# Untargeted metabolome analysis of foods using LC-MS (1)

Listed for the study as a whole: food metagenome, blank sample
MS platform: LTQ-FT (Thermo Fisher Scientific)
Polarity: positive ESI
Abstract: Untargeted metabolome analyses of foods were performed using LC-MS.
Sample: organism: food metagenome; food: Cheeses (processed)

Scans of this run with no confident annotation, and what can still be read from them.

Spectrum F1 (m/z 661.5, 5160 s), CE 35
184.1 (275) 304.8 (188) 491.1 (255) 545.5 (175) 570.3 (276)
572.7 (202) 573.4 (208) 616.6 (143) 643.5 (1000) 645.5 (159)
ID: Best ion formula, uncertain: C36H74N2O6P+.

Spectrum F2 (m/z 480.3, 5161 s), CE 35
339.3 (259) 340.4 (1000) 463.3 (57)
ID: Best ion formula, uncertain: C23H47NO7P+. A better scan would help confirm this.

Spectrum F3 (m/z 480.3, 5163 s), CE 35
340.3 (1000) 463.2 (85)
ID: Best ion formula, uncertain: C23H47NO7P+. A better scan would help confirm this.
